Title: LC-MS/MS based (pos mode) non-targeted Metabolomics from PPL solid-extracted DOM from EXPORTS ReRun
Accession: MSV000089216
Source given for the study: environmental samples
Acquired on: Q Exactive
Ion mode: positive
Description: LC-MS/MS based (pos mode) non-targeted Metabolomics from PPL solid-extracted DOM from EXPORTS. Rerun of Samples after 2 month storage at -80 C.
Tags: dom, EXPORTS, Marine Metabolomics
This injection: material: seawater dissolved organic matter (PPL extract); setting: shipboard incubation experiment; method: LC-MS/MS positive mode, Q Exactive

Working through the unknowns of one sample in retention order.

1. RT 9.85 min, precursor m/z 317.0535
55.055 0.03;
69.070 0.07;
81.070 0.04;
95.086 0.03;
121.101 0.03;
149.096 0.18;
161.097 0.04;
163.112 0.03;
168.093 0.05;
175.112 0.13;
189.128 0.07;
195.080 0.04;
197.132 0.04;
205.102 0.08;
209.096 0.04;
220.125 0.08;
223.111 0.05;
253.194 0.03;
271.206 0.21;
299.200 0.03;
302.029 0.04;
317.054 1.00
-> Fragments with one fitting formula: 95.086 C7H11+, 81.070 C6H9+, 69.070 C5H9+.

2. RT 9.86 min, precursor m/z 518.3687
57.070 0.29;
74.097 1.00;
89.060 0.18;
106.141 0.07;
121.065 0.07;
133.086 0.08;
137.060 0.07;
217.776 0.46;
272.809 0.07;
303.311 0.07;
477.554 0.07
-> Best ion formula, uncertain: C27H52NO8+. The call may need more than this one scan.
Annotated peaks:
57.070 C4H9+
121.065 C8H9O+
137.060 C8H9O2+

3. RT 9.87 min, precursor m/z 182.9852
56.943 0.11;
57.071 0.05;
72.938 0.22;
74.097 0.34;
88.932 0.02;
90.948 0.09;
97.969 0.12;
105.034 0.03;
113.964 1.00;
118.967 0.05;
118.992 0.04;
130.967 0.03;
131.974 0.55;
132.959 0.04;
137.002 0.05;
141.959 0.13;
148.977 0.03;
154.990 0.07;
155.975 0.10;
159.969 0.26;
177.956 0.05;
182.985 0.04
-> Likely inorganic or metal-containing ion.

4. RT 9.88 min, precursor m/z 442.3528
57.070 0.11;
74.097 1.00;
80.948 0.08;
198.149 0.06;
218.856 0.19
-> Best ion formula, uncertain: C25H48NO5+.
Annotated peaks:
57.070 C4H9+
74.097 C4H12N+
198.149 C11H20NO2+

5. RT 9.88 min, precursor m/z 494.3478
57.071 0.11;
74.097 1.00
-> Candidate ion formulas, none certain: C28H48NO6+ (58% of fragment height). Top candidate: [M+H]+ of C28H47NO6. Under C28H48NO6+: fragments: 74.097 C4H12N+, 57.071 C4H9+.

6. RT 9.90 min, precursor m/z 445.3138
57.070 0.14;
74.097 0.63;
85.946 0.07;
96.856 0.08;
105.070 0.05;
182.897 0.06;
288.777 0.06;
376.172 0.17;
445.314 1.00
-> Composition C22H46NaO7+; not identified further. This ion alone may not settle the call.

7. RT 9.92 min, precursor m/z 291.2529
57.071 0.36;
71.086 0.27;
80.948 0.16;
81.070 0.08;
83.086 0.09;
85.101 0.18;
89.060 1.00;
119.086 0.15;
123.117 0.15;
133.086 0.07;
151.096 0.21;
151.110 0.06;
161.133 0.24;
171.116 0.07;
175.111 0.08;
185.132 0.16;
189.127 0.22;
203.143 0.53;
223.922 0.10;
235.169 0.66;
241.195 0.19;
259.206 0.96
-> Tentatively 2-[2-(2-decoxyethoxy)ethoxy]ethanol, CCCCCCCCCCOCCOCCOCCO or a related isomer (C16H34O4, [M+H]+).

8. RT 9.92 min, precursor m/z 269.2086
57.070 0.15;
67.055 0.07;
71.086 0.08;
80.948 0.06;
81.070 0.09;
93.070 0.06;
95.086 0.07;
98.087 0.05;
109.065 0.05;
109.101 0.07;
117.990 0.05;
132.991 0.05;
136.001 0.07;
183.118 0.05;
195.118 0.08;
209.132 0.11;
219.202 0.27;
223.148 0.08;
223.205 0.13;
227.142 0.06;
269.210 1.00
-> Composition C14H30NaO3+; not identified further. This ion alone may not settle the call.

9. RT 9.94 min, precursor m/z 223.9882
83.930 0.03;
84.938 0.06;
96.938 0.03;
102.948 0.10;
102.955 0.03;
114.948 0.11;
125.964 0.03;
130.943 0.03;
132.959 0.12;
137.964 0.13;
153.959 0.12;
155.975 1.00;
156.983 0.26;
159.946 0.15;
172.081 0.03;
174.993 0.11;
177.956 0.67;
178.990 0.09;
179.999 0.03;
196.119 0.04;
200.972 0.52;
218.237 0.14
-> Likely inorganic or metal-containing ion.

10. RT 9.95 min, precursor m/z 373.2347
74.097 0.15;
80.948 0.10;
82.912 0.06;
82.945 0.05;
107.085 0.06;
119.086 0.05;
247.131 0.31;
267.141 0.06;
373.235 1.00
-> Best ion formula, uncertain: C21H34NaO4+.

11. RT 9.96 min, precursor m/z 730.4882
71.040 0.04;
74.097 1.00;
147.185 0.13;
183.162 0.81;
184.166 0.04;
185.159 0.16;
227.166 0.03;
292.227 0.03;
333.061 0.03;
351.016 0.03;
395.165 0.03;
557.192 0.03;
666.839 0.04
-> Fragments with one fitting formula: 74.097 C4H12N+. Candidate ion formulas, none certain: C42H68NO9+ (57% of fragment height).

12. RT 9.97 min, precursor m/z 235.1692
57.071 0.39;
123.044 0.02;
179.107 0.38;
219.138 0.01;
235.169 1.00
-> Likely 3,5-Ditert-butyl-4-hydroxybenzaldehyde, CC(C)(C)c1cc(C=O)cc(C(C)(C)C)c1O (C15H22O2, [M+H]+).
Annotated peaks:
57.071 C4H9+
123.044 C7H7O2+
179.107 C11H15O2+ (loss of C4H8)
235.169 C15H23O2+ precursor
Chance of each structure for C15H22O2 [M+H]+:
88% 3,5-Ditert-butyl-4-hydroxybenzaldehyde, CC(C)(C)c1cc(C=O)cc(C(C)(C)C)c1O
6% 3,5-Di-tert-butylsalicylaldehyde, CC(C)(C)c1cc(C=O)c(O)c(C(C)(C)C)c1
6% other

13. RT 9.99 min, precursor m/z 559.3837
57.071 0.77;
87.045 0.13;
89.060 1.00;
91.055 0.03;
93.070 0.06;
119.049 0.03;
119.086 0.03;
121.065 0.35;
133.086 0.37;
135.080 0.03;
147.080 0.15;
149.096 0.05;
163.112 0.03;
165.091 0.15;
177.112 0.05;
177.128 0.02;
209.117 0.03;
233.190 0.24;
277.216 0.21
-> Likely Anapoe-X-114, CC(C)(C)CC(C)(C)c1ccc(OCCOCCOCCOCCOCCOCCOCCOCCO)cc1 (C30H54O9, [M+H]+). Likely class: Benzene and substituted derivatives.
Annotated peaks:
57.071 C4H9+
87.045 C4H7O2+
89.060 C4H9O2+
93.070 C7H9+
121.065 C8H9O+
133.086 C6H13O3+
147.080 C10H11O+
149.096 C10H13O+
165.091 C10H13O2+
177.112 C8H17O4+
233.190 C16H25O+
277.216 C18H29O2+
Chance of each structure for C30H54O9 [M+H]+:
70% Anapoe-X-114, CC(C)(C)CC(C)(C)c1ccc(OCCOCCOCCOCCOCCOCCOCCOCCO)cc1
30% other

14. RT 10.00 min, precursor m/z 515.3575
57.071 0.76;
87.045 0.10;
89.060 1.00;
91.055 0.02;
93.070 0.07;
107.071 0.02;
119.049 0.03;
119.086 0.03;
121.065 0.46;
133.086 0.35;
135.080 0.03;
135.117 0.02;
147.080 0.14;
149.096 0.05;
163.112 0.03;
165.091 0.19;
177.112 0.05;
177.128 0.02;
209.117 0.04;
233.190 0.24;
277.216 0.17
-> Likely CC(C)(C)CC(C)(C)c1ccc(OCCOCCOCCOCCOCCOCCOCCO)cc1 (C28H50O8, [M+H]+). Likely class: Benzene and substituted derivatives.
Annotated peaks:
57.071 C4H9+
87.045 C4H7O2+
93.070 C7H9+
121.065 C8H9O+
147.080 C10H11O+
149.096 C10H13O+
165.091 C10H13O2+
209.117 C12H17O3+
233.190 C16H25O+
Chance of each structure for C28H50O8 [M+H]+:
72% CC(C)(C)CC(C)(C)c1ccc(OCCOCCOCCOCCOCCOCCOCCO)cc1
28% other

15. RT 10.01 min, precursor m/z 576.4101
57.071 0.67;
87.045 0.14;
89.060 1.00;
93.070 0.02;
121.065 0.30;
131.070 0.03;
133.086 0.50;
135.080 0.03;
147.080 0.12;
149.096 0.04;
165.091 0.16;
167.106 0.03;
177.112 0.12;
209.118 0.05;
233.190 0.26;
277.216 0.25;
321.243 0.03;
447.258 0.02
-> Tentatively Anapoe-X-114, CC(C)(C)CC(C)(C)c1ccc(OCCOCCOCCOCCOCCOCCOCCOCCO)cc1 (C30H54O9, [M+NH4]+).
Annotated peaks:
57.071 C4H9+
87.045 C4H7O2+
89.060 C4H9O2+
121.065 C8H9O+
133.086 C6H13O3+
147.080 C10H11O+
165.091 C10H13O2+
177.112 C8H17O4+
209.118 C12H17O3+
233.190 C16H25O+
277.216 C18H29O2+
Chance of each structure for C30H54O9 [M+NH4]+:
53% Anapoe-X-114, CC(C)(C)CC(C)(C)c1ccc(OCCOCCOCCOCCOCCOCCOCCOCCO)cc1
11% CCCCCCCCc1ccc(OCCOCCOCCOCCOCCOCCOCCOCCO)cc1
36% other

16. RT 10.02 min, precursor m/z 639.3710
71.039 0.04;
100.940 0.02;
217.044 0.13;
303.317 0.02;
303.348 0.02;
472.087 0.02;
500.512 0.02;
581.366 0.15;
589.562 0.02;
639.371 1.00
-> Composition C32H56NaO11+; not identified further. This ion alone may not settle the call.

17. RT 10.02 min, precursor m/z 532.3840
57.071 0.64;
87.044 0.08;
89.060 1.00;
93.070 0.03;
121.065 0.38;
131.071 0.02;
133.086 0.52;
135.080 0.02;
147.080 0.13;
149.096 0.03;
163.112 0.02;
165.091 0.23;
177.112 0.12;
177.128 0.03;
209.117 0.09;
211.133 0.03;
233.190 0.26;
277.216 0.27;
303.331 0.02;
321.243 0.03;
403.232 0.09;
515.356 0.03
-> Likely CC(C)(C)CC(C)(C)c1ccc(OCCOCCOCCOCCOCCOCCOCCO)cc1 (C28H50O8, [M+NH4]+). Likely class: Benzene and substituted derivatives.
Annotated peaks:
57.071 C4H9+
87.044 C4H7O2+
121.065 C8H9O+
147.080 C10H11O+
165.091 C10H13O2+
209.117 C12H17O3+
233.190 C16H25O+
277.216 C18H29O2+
Chance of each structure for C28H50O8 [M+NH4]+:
78% CC(C)(C)CC(C)(C)c1ccc(OCCOCCOCCOCCOCCOCCOCCO)cc1
22% other

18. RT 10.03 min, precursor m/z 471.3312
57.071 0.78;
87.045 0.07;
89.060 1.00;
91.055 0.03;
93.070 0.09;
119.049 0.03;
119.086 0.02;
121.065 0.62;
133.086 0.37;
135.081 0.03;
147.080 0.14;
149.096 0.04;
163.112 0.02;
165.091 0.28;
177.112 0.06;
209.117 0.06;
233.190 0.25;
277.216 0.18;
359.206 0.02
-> Likely CC(C)(C)CC(C)(C)c1ccc(OCCOCCOCCOCCOCCOCCO)cc1 (C26H46O7, [M+H]+). Likely class: Benzene and substituted derivatives.
Annotated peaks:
57.071 C4H9+
87.045 C4H7O2+
93.070 C7H9+
121.065 C8H9O+
147.080 C10H11O+
149.096 C10H13O+
165.091 C10H13O2+
209.117 C12H17O3+
233.190 C16H25O+
277.216 C18H29O2+
Chance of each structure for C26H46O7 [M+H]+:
77% CC(C)(C)CC(C)(C)c1ccc(OCCOCCOCCOCCOCCOCCO)cc1
23% other

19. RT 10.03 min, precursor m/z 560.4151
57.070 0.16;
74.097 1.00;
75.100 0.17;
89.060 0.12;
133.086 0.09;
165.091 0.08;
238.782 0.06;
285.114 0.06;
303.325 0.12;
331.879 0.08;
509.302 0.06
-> Candidate ion formulas, none certain: C30H58NO8+ (57% of fragment height). Under C30H58NO8+: main product ions: 165.091 C10H13O2+, 74.097 C4H12N+, 57.070 C4H9+.

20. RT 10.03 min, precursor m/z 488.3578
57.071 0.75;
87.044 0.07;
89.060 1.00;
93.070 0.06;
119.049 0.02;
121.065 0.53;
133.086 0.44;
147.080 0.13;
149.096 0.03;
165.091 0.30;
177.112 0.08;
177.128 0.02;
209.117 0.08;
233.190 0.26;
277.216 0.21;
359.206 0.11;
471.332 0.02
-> Likely CC(C)(C)CC(C)(C)c1ccc(OCCOCCOCCOCCOCCOCCO)cc1 (C26H46O7, [M+NH4]+). Likely class: Benzene and substituted derivatives.
Annotated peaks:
57.071 C4H9+
87.044 C4H7O2+
93.070 C7H9+
121.065 C8H9O+
147.080 C10H11O+
165.091 C10H13O2+
209.117 C12H17O3+
233.190 C16H25O+
359.206 C18H31O7+
Chance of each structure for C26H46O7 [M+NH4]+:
78% CC(C)(C)CC(C)(C)c1ccc(OCCOCCOCCOCCOCCOCCO)cc1
22% other

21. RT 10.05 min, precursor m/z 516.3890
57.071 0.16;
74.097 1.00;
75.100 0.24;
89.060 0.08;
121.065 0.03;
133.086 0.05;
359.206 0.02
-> Best ion formula, uncertain: C28H54NO7+.
Annotated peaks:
57.071 C4H9+

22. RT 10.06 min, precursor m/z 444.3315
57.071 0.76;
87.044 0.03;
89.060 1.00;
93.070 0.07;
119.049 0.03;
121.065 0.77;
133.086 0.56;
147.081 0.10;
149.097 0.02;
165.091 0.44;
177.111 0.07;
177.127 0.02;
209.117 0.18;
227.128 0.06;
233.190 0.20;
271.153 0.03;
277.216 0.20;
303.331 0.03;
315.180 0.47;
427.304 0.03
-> Likely CC(C)(C)CC(C)(C)c1ccc(OCCOCCOCCOCCOCCO)cc1 (C24H42O6, [M+NH4]+). Likely class: Benzene and substituted derivatives.
Annotated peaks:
57.071 C4H9+
93.070 C7H9+
121.065 C8H9O+
147.081 C10H11O+
165.091 C10H13O2+
209.117 C12H17O3+
227.128 C12H19O4+
233.190 C16H25O+
Chance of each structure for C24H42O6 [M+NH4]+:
77% CC(C)(C)CC(C)(C)c1ccc(OCCOCCOCCOCCOCCO)cc1
23% other
